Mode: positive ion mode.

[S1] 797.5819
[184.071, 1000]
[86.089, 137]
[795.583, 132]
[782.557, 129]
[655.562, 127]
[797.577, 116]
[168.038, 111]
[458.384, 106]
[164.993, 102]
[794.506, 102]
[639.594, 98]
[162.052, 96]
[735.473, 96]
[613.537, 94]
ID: Tentative composition C44H82N2O8P+. Eluted at 9.2 min.

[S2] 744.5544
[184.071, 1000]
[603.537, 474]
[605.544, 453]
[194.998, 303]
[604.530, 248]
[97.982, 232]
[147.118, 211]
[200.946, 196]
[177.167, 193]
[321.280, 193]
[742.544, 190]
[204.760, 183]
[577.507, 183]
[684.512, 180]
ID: Tentative composition C41H79NO8P+. Eluted at 11.6 min.

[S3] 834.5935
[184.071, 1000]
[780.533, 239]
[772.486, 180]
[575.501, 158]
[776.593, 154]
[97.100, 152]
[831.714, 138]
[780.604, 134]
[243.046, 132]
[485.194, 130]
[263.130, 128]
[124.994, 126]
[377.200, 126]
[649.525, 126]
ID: Tentative composition C48H85NO8P+. This scan alone may not settle the call. Eluted at 10.3 min.

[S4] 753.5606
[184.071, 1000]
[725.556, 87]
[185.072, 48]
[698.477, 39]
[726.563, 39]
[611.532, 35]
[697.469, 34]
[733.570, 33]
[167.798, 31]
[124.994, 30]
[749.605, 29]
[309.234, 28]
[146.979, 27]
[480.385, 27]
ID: Tentative composition C43H79NO7P+. Eluted at 10.1 min.

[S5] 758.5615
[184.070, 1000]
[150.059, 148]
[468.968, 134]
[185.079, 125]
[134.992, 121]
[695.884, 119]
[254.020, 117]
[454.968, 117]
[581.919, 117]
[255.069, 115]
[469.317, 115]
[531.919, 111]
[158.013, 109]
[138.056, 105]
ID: Tentative composition C42H81NO8P+. This scan alone may not settle the call. Eluted at 5.9 min.

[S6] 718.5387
[184.071, 1000]
[575.502, 383] (C37H67O4+)
[577.517, 345] (C37H69O4+)
[578.520, 234]
[576.504, 144]
[579.527, 101]
[95.083, 90]
[239.235, 79] (C16H31O+)
[185.074, 71]
[282.278, 68] (C18H36NO+)
[577.571, 64]
[104.104, 54]
[326.718, 52]
[313.276, 50]
ID: Composition C39H77NO8P+; not identified further. Class: Glycerophospholipids. Eluted at 8.7 min.

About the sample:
Mass spectrometer: maXis
Run type: blank
Title: 3D WinCF Tubes
Tags: cystic fibrosis
MassIVE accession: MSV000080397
